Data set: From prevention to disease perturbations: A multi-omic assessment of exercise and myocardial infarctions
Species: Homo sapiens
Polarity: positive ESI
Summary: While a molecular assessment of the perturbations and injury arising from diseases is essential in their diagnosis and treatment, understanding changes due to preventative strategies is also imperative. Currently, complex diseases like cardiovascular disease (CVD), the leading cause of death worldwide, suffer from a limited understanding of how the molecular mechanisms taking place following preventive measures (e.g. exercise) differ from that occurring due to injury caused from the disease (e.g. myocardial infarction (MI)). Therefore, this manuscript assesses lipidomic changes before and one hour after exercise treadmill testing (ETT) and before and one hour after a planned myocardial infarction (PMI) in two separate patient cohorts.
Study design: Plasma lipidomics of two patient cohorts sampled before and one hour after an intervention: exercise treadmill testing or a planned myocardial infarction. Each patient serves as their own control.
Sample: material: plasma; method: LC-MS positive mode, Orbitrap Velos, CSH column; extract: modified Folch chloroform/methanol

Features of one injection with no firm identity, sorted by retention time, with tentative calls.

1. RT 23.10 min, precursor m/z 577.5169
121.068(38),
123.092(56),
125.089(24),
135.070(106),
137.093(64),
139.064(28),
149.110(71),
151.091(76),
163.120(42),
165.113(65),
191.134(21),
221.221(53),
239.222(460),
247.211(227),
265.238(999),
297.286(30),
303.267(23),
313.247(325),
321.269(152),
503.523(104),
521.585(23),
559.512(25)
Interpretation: Best ion formula, uncertain: C37H69O4+. This scan alone may not settle the call. Some main peaks are unassigned, so the spectrum may be mixed.

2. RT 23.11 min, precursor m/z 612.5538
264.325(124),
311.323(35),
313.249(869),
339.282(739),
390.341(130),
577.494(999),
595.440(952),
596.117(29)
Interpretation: Best ion formula, uncertain: C37H74NO5+.

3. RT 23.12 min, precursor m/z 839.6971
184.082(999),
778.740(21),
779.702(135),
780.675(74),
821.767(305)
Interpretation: Best ion formula, uncertain: C49H96N2O6P+. This scan alone may not settle the call.

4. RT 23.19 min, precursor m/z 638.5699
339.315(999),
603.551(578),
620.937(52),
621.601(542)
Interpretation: Best ion formula, uncertain: C39H76NO5+. This scan alone may not settle the call. Some main peaks are unassigned, so the spectrum may be mixed.

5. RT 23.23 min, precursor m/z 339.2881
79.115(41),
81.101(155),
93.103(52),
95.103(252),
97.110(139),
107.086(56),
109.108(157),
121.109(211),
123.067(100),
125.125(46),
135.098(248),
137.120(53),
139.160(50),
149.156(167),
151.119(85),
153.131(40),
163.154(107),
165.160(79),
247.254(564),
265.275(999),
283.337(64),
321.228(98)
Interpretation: Best ion formula, uncertain: C21H39O3+. This scan alone may not settle the call. Some main peaks are unassigned, so the spectrum may be mixed.

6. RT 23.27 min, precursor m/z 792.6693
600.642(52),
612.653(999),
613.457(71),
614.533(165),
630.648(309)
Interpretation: Best ion formula, uncertain: C48H90NO7+.

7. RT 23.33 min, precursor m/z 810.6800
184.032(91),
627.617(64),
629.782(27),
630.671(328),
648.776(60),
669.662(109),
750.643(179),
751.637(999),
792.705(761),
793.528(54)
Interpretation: Best ion formula, uncertain: C48H92NO8+. This scan alone may not settle the call.

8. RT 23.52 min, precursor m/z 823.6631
146.982(147) [C2H5NaO4P+],
600.608(26),
618.619(27),
640.601(999),
641.604(382),
764.594(436) [C43H84NNaO6P+ (C3H9N lost)],
765.596(180),
823.667(34) [C46H93N2NaO6P+ precursor]
Interpretation: Ion C46H93N2NaO6P+, likely [M+Na]+ of C46H93N2O6P; structure open. Likely class: Sphingolipids. Estimated probability 0.89.

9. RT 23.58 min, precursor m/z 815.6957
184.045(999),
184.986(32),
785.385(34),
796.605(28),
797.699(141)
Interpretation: Best ion formula, uncertain: C47H96N2O6P+. This scan alone may not settle the call.

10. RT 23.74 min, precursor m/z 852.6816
184.075(999) [C12H10NO+],
184.994(41),
566.474(33),
793.707(63),
794.649(62)
Interpretation: Probably PC O-42:4, C50H94NO7P, as [M+H]+. Estimated probability 0.81.

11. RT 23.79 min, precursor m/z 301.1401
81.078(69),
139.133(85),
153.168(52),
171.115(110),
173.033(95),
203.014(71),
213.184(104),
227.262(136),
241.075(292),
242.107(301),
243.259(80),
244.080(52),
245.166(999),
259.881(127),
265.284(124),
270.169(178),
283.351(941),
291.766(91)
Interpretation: Best ion formula, uncertain: C16H22NaO4+. This scan alone may not settle the call.

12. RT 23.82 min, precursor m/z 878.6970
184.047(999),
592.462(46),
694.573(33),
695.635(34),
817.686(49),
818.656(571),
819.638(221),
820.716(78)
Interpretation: Best ion formula, uncertain: C52H97NO7P+. This scan alone may not settle the call.

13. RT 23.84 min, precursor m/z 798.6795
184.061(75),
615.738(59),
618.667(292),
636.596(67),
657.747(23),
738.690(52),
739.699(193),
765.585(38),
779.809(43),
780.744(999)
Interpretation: Ion formula C47H92NO8+; adduct and structure open. This scan alone may not settle the call.

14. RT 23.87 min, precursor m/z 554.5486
270.279(423) [C17H36NO+],
271.282(22),
283.263(97) [C18H35O2+],
288.290(25) [C17H38NO2+],
298.311(121) [C19H40NO+],
311.294(335) [C20H39O2+],
312.298(21),
554.551(999) [C35H72NO3+ precursor]
Interpretation: Best ion formula, uncertain: C35H72NO3+. This scan alone may not settle the call. Estimated probability 0.80.

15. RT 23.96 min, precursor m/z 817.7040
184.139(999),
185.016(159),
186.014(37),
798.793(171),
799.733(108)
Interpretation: Best ion formula, uncertain: C47H96N2O6P+. What was isolated is the M+2 isotope of that ion.

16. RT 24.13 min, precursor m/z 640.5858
264.325(28),
283.233(110),
311.230(52),
339.289(665) [C21H39O3+],
341.282(881) [C24H37O+],
341.945(34),
581.376(32),
604.621(47),
605.580(889),
622.578(505) [C39H76NO4+ (H2O lost)],
623.547(999)
Interpretation: Best ion formula, uncertain: C39H78NO5+. Estimated probability 0.79.

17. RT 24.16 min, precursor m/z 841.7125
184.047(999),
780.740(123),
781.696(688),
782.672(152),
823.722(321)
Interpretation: Best ion formula, uncertain: C49H98N2O6P+. This scan alone may not settle the call.

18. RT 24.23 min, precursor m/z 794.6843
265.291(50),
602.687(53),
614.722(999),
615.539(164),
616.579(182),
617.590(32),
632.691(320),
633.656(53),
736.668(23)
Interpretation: Ion formula C48H92NO7+; adduct and structure open. This scan alone may not settle the call. Some main peaks are unassigned, so the spectrum may be mixed.

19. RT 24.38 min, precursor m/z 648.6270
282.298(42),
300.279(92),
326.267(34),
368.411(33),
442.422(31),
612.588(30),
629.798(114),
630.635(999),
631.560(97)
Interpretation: Best ion formula, uncertain: C42H82NO3+. This scan alone may not settle the call. Some main peaks are unassigned, so the spectrum may be mixed.

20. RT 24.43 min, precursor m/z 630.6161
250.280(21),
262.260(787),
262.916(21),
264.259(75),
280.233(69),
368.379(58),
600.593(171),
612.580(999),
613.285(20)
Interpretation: Ion formula C42H80NO2+; adduct and structure open. This scan alone may not settle the call.

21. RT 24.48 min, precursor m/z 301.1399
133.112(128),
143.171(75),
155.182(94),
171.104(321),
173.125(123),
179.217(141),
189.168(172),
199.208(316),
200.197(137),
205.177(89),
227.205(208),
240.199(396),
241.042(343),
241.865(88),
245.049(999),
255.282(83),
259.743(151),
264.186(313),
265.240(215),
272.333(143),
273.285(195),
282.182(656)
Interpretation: Best ion formula, uncertain: C16H22NaO4+. This scan alone may not settle the call.

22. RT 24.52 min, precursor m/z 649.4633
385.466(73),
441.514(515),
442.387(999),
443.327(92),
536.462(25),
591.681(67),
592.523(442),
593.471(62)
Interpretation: Best ion formula, uncertain: C42H64O3P+. What was isolated is the M+2 isotope of that ion.
